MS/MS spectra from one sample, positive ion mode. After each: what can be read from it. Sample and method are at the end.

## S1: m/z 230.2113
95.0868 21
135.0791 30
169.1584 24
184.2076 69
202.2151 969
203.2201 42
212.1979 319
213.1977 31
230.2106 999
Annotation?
Ion C13H28NO2+, likely [M+H]+ of C13H27NO2; structure open. This scan alone may not settle the call. (p = 0.89). RT 222 s.
Fragment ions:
230.2106 C13H28NO2+ (precursor)
202.2151 C12H28NO+ loss of CO

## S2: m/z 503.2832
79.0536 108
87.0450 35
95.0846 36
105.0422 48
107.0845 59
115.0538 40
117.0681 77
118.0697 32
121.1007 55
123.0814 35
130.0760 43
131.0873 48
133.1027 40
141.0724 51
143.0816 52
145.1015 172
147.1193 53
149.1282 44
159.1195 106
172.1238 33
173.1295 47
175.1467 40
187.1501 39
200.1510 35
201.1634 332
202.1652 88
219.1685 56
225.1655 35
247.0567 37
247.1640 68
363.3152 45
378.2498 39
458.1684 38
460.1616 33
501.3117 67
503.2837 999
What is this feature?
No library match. Formula: undetermined. By mass alone: 145.1015 C11H13+, 121.1007 C9H13+, 115.0538 C9H7+, 87.0450 C4H7O2+, 79.0536 C6H7+. RT 219 s.

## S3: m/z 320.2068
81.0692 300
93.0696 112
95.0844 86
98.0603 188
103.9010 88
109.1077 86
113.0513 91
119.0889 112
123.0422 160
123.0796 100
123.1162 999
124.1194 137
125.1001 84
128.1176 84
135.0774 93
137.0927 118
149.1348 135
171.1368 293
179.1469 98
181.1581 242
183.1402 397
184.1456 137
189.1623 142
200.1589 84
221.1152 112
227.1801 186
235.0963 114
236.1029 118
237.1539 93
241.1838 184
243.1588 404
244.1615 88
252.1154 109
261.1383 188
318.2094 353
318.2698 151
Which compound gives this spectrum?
Tentative composition C15H30NO6+. This scan alone may not settle the call. (p = 0.82). RT 206 s.
Fragment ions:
243.1588 C13H23O4+ loss of C2H7NO2
221.1152 C13H17O3+ loss of C2H13NO3
189.1623 C14H21+
181.1581 C12H21O+
171.1368 C10H19O2+
123.1162 C9H15+
123.0796 C8H11O+
95.0844 C7H11+
93.0696 C7H9+
81.0692 C6H9+

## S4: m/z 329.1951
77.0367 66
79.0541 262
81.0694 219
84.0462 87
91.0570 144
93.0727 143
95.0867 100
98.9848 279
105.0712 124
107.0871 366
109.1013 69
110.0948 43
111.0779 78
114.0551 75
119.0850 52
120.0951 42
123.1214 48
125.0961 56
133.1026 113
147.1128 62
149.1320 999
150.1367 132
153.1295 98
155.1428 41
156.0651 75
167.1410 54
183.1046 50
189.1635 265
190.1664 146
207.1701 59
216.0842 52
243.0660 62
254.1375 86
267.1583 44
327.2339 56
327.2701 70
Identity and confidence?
Tentative composition C17H29O6+. (p = 0.61). RT 209 s.
Chance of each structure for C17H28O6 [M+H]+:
2-(1-adamantylmethoxy)-6-(hydroxymethyl)oxane-3,4,5-triol, OCC1OC(OCC23CC4CC(CC(C4)C2)C3)C(O)C(O)C1O: 0.10
2-(2-undec-10-enoyloxypropanoyloxy)propanoic acid, C=CCCCCCCCCC(=O)OC(C)C(=O)OC(C)C(=O)O: 0.04
C=C(C)C1CC=C(C)C(COC2OC(CO)C(O)C(O)C2O)C1: 0.03
not listed: 0.83
Fragment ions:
267.1583 C15H23O4+ loss of C2H6O2
189.1635 C14H21+
155.1428 C10H19O+
149.1320 C11H17+
125.0961 C8H13O+
119.0850 C9H11+
109.1013 C8H13+
81.0694 C6H9+
79.0541 C6H7+

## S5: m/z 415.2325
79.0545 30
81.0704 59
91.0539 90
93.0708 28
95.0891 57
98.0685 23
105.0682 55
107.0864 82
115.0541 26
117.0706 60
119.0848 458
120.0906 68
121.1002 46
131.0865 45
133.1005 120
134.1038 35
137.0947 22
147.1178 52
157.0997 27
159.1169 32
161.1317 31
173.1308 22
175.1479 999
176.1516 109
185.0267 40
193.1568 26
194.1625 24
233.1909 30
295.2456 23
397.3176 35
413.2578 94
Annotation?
Ion C21H35O8+, likely [M+H]+ of C21H34O8; structure open. (p = 0.88). RT 218 s.
Chance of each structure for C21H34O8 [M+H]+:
CC(=O)OC(C)C=CC1=C(C)CC(OC2OC(CO)C(O)C(O)C2O)CC1(C)C (in silico): 0.11
not listed: 0.89
Fragment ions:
175.1479 C13H19+
133.1005 C10H13+
121.1002 C9H13+
119.0848 C9H11+
117.0706 C9H9+
91.0539 C7H7+
81.0704 C6H9+

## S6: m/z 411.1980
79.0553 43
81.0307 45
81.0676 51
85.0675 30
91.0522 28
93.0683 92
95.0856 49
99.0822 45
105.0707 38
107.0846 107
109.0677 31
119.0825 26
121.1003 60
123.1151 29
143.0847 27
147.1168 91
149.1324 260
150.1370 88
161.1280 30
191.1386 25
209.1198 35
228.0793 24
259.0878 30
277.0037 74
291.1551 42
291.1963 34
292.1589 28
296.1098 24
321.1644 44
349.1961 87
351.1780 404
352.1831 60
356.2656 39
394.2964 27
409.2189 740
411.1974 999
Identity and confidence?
Ion C19H32NaO8+, likely [M+Na]+ of C19H32O8; structure open. Likely class: Carboxylic acids and derivatives. (p = 0.93). RT 210 s.
Fragment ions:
411.1974 C19H32NaO8+ (precursor)
349.1961 C18H30NaO5+ loss of CH2O3
321.1644 C16H26NaO5+ loss of C3H6O3
291.1963 C18H27O3+
291.1551 C15H24NaO4+
149.1324 C11H17+
147.1168 C11H15+
121.1003 C9H13+
107.0846 C8H11+
105.0707 C8H9+
95.0856 C7H11+
81.0307 C3H6NaO+

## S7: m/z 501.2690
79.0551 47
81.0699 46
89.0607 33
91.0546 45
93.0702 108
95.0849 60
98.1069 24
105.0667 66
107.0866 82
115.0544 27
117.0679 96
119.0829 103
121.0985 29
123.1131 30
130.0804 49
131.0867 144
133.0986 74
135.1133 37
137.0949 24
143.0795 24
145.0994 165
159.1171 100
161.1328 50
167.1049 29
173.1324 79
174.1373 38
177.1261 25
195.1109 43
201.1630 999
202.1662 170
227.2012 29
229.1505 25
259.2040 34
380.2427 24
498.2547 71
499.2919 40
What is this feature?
Tentative composition C25H41O10+. This scan alone may not settle the call. (p = 0.78). RT 224 s.
Fragment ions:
201.1630 C15H21+
173.1324 C13H17+
161.1328 C12H17+
159.1171 C12H15+
95.0849 C7H11+
93.0702 C7H9+
91.0546 C7H7+
81.0699 C6H9+
79.0551 C6H7+

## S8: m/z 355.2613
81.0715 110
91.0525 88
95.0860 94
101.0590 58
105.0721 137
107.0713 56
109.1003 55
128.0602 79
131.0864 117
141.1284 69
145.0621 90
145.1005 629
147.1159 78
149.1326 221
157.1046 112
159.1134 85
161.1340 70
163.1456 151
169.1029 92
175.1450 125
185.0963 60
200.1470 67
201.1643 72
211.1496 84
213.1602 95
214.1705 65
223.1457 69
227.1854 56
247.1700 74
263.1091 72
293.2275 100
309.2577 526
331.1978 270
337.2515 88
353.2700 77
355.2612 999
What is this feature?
Tentative composition C24H35O2+. RT 214 s.

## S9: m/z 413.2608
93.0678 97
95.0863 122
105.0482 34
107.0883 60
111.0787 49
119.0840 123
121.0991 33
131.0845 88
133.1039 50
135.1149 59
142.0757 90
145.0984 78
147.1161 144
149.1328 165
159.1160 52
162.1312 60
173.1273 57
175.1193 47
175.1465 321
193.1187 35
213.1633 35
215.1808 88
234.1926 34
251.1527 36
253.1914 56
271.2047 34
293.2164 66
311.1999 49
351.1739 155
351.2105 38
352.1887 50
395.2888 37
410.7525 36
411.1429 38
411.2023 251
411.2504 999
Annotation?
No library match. Formula: undetermined. By mass alone: 159.1160 C12H15+, 149.1328 C11H17+, 147.1161 C11H15+, 131.0845 C10H11+, 95.0863 C7H11+. RT 215 s.

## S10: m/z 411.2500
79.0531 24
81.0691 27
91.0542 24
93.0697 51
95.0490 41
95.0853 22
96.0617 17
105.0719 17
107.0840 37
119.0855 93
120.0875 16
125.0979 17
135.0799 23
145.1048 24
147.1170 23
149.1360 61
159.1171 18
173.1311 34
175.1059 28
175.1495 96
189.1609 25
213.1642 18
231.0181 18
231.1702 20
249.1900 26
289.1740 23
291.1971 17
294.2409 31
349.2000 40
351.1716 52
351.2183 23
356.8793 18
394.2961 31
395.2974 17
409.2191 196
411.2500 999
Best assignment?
Tentative composition C24H36NaO4+. This scan alone may not settle the call. RT 218 s.

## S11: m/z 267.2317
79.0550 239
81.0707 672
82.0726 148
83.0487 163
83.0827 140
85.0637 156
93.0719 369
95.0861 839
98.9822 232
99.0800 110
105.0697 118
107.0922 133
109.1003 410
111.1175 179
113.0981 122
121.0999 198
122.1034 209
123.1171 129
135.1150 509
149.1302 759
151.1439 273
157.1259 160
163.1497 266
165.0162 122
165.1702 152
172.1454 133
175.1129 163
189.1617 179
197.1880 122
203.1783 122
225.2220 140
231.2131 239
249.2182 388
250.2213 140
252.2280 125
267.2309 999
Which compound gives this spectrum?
Ion formula C17H31O2+; adduct and structure open. This scan alone may not settle the call. RT 225 s.

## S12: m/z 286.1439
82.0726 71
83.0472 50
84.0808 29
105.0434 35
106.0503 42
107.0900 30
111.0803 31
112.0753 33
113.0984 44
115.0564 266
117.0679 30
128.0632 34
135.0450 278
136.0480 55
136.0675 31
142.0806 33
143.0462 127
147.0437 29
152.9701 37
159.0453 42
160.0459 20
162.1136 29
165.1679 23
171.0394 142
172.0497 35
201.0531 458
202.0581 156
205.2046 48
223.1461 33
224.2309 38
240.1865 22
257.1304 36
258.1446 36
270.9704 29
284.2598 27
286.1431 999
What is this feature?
Ion formula C17H20NO3+; adduct and structure open. This scan alone may not settle the call. RT 221 s.

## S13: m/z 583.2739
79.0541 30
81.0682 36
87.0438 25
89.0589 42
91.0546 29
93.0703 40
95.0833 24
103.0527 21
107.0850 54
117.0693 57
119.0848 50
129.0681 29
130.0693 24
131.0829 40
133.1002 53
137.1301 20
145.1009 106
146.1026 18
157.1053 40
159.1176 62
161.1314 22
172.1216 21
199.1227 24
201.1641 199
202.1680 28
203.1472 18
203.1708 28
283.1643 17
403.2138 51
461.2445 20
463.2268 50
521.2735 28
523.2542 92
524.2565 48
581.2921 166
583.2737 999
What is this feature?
Tentative composition C27H44NaO12+. This scan alone may not settle the call. (p = 0.75). RT 224 s.
Fragment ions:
583.2737 C27H44NaO12+ (precursor)
523.2542 C27H39O10+ loss of H5NaO2
521.2735 C26H42NaO9+ loss of CH2O3
463.2268 C23H36NaO8+
403.2138 C16H35O11+
283.1643 C17H24NaO2+
201.1641 C15H21+
161.1314 C12H17+
145.1009 C11H13+
133.1002 C10H13+
119.0848 C9H11+
117.0693 C9H9+
107.0850 C8H11+
93.0703 C7H9+
91.0546 C7H7+
89.0589 C4H9O2+
87.0438 C4H7O2+
79.0541 C6H7+

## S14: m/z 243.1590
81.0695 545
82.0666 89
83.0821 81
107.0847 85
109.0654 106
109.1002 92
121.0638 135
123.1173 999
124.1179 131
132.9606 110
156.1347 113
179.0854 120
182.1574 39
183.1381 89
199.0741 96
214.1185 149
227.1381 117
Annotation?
Ion C13H23O4+, likely [M+H]+ of C13H22O4; structure open. This scan alone may not settle the call. (p = 0.88). RT 208 s.
Fragment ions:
183.1381 C11H19O2+ loss of C2H4O2
123.1173 C9H15+
121.0638 C8H9O+
109.1002 C8H13+
109.0654 C7H9O+
107.0847 C8H11+
81.0695 C6H9+

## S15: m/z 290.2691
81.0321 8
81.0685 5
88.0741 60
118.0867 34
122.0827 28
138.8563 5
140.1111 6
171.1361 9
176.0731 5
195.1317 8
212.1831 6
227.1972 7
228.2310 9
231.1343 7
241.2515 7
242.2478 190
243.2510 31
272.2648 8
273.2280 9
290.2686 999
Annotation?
Ion formula C16H36NO3+; adduct and structure open. This scan alone may not settle the call. (p = 0.94). RT 237 s.
Chance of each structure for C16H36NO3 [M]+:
dodecyl-hydroxy-bis(2-hydroxyethyl)azanium, CCCCCCCCCCCC[N+](O)(CCO)CCO: 0.30
not listed: 0.70
Fragment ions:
290.2686 C16H36NO3+ (precursor)
242.2478 C15H32NO+ loss of CH4O2
228.2310 C14H30NO+ loss of C2H6O2
118.0867 C5H12NO2+
81.0321 C5H5O+

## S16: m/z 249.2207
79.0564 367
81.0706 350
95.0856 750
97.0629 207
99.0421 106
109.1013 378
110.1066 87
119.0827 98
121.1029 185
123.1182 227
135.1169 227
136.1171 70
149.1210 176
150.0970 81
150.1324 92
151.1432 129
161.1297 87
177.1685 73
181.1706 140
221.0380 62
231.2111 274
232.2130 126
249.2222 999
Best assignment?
Ion formula C17H29O+; adduct and structure open. RT 225 s.

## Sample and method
Sample origin: Homo sapiens
Instrument: maXis
Study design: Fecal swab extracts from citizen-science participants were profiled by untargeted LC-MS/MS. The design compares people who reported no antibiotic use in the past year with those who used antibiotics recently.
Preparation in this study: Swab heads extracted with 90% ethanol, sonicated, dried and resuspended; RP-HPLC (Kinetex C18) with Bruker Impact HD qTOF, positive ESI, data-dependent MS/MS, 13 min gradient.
Extract: 90% ethanol
Method: RP C18 LC-MS/MS positive, maXis qTOF
Material: feces (swab extract)
Dataset: AMG 500 antibiotics 09222016
MassIVE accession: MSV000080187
